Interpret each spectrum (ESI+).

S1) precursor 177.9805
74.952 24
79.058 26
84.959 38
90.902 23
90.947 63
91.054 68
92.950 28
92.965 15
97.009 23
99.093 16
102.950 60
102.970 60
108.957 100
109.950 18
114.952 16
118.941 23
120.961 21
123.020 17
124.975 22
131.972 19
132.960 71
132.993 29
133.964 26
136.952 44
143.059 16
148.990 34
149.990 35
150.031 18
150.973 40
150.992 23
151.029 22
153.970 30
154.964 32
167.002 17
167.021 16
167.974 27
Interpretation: Mass differences fit CH3NO to 132.960, C2H5NO2 to 102.950. It comes off at 0.2 min.

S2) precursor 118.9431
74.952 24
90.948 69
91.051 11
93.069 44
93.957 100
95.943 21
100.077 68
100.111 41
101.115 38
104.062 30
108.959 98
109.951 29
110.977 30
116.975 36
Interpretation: Mass differences fit CO to 90.948. It comes off at 0.3 min.

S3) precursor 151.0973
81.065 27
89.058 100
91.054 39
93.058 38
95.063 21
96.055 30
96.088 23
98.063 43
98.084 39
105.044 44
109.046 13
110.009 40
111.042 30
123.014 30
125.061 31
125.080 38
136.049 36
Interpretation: Tentative composition C7H11N4+. Another ion of the same compound would help confirm this. Much of the strong signal is not assigned to this ion. It comes off at 0.3 min.

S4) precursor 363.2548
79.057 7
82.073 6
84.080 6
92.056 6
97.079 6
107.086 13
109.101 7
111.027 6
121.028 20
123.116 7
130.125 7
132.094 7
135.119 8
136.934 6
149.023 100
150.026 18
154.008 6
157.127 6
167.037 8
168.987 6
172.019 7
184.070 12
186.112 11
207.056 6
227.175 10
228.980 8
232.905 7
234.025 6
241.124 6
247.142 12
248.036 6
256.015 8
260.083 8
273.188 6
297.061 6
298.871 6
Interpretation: Tentative composition C22H35O4+. It comes off at 0.4 min.
Fragment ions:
  107.086 = C8H11+
  109.101 = C8H13+
  121.028 = C7H5O2+
  123.116 = C9H15+
  149.023 = C8H5O3+
  273.188 = C18H25O2+ loss of C4H10O2
Structure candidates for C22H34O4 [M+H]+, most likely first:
  Diheptyl phthalate, CCCCCCCOC(=O)c1ccccc1C(=O)OCCCCCCC: 28%
  Diisoheptyl phthalate, CC(C)CCCCOC(=O)c1ccccc1C(=O)OCCCCC(C)C: 7%
  not listed: 65%

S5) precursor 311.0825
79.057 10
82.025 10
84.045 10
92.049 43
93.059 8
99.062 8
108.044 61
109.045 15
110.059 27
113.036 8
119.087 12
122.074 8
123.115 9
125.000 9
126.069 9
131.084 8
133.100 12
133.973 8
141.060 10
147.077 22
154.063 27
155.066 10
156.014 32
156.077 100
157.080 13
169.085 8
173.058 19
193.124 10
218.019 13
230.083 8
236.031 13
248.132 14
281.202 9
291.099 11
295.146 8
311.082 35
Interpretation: Likely Sulfadimethoxine, COc1cc(NS(=O)(=O)c2ccc(N)cc2)nc(OC)n1 (C12H14N4O4S, [M+H]+). It comes off at 0.4 min.
Fragment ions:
  84.045 = C4H6NO+
  92.049 = C6H6N+ from *c1ccc(N)cc1
  108.044 = C6H6NO+
  113.036 = C4H5N2O2+
  131.084 = C10H11+
  133.100 = C10H13+
  147.077 = C5H11N2O3+
  156.077 = C6H10N3O2+ from *Nc1cc(OC)nc(OC)n1
  169.085 = C9H13O3+
  311.082 = C12H15N4O4S+ precursor
Structure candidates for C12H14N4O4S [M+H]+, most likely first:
  Sulfadimethoxine, COc1cc(NS(=O)(=O)c2ccc(N)cc2)nc(OC)n1: 78%
  sulphamoprine, COc1cc(OC)nc(NS(=O)(=O)c2ccc(N)cc2)n1: 9%
  Sulfadoxine, COc1ncnc(NS(=O)(=O)c2ccc(N)cc2)c1OC: 6%
  not listed: 7%

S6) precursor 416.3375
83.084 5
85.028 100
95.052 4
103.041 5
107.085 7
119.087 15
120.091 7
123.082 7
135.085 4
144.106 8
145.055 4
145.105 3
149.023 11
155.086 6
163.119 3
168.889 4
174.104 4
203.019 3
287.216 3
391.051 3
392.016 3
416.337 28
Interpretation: Tentative composition C23H46NO5+. It comes off at 0.4 min.
Fragment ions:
  83.084 = C6H11+
  85.028 = C4H5O2+
  103.041 = C4H7O3+
  107.085 = C8H11+
  119.087 = C9H11+
  155.086 = C12H11+
  416.337 = C23H46NO5+ precursor

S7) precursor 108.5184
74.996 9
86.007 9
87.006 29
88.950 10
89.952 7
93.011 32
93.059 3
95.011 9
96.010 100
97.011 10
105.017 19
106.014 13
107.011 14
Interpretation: No annotation. It comes off at 0.5 min.

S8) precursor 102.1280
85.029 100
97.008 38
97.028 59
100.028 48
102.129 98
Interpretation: Tentative composition C6H16N+. Much of the strong signal is not assigned to this ion. It comes off at 0.6 min.

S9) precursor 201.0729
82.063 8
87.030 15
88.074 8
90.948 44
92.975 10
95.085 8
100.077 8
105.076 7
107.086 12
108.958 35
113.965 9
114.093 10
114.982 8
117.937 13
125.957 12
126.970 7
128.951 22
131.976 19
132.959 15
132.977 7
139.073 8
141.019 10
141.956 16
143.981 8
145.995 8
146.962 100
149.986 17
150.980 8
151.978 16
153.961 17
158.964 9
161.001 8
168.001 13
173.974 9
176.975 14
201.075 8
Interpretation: No confident match or formula. It comes off at 0.8 min.

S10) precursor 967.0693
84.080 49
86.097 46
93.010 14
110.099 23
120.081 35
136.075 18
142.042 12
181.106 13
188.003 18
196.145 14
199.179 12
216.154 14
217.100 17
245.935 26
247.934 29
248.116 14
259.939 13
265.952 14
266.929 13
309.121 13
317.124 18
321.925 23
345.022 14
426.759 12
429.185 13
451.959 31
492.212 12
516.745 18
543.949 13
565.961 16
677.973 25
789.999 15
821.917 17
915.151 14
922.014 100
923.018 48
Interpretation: Mass differences fit C2H7N to 922.014. Low-mass fragments fit 86.097 C5H12N+, 84.080 C5H10N+. It comes off at 0.8 min.

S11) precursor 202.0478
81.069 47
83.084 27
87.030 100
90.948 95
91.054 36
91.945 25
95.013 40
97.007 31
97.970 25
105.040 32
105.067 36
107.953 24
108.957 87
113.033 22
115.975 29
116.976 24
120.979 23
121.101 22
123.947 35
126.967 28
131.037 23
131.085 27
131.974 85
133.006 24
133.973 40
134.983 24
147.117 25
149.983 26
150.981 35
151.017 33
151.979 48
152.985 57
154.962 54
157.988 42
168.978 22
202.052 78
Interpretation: Low-mass fragments fit 95.013 C5H3O2+. It comes off at 0.9 min.

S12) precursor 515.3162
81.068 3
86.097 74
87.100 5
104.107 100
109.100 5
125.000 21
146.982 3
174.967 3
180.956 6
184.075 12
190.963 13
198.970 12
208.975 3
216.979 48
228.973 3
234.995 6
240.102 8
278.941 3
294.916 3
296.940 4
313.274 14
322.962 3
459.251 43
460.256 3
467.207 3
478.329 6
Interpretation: Formula candidates: C26H47N2O6S+ (84% of fragment height). Mass differences fit C4H8 to 459.251. Low-mass fragments fit 104.107 C5H14NO+, 86.097 C5H12N+. It comes off at 3.3 min.

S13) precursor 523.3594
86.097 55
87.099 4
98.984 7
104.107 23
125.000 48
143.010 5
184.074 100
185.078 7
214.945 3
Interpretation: Composition C26H53NO7P+; not identified further. Class: Glycerophospholipids. The selected precursor is its M+1 isotope peak. It comes off at 3.3 min.

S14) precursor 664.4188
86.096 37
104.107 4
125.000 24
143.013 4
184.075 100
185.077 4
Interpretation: Tentative composition C33H63NO10P+. It comes off at 3.8 min.
Fragment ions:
  86.096 = C5H12N+
  125.000 = C2H6O4P+

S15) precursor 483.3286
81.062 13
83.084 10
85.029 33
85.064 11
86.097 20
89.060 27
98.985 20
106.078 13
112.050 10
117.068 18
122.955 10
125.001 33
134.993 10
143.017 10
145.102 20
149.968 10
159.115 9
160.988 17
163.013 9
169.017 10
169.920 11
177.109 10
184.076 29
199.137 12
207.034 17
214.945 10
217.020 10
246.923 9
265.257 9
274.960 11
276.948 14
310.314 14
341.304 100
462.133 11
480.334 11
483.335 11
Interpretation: Low-mass fragments fit 145.102 C11H13+, 89.060 C4H9O2+, 86.097 C5H12N+, 85.029 C4H5O2+, 83.084 C6H11+. It comes off at 4.0 min.

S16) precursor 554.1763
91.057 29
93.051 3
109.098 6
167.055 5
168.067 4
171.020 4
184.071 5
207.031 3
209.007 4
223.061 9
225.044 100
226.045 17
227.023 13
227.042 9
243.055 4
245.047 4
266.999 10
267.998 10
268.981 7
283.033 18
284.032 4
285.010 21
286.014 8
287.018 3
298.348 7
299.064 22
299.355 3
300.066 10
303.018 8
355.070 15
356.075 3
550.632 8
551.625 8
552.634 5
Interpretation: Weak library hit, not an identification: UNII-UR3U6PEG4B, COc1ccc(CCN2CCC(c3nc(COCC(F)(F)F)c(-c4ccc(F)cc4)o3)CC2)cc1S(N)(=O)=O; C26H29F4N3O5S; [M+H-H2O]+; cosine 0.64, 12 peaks. It comes off at 4.6 min.

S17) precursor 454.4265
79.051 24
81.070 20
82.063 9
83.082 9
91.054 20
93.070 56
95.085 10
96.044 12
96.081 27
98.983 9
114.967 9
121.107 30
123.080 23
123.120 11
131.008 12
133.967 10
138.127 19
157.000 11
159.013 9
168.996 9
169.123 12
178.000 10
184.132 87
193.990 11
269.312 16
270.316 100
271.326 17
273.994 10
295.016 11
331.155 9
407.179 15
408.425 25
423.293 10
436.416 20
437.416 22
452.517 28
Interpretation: Tentative composition C28H56NO3+. It comes off at 4.7 min.
Fragment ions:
  81.070 = C6H9+
  91.054 = C7H7+
  93.070 = C7H9+
  95.085 = C7H11+
  96.044 = C5H6NO+
  96.081 = C6H10N+
  123.080 = C8H11O+
  138.127 = C9H16N+
  169.123 = C10H17O2+
  184.132 = C10H18NO2+
  270.316 = C18H40N+
  436.416 = C28H54NO2+ loss of H2O
Structure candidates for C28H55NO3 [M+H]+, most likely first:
  10-(octadecylamino)-10-oxodecanoic acid, CCCCCCCCCCCCCCCCCCNC(=O)CCCCCCCCC(=O)O: 16%
  not listed: 84%

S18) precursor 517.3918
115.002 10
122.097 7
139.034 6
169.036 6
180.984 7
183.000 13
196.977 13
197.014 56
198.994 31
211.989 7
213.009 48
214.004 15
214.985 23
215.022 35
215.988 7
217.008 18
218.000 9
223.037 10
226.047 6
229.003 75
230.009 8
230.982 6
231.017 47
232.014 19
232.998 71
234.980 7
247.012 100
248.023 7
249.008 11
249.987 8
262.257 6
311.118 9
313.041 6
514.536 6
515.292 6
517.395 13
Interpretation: Low-mass fragments fit 122.097 C8H12N+, 115.002 C4H3O4+. It comes off at 5.7 min.

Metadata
Organisms in the study include: Mus musculus, Trypanosoma cruzi
Instrument: maXis
Study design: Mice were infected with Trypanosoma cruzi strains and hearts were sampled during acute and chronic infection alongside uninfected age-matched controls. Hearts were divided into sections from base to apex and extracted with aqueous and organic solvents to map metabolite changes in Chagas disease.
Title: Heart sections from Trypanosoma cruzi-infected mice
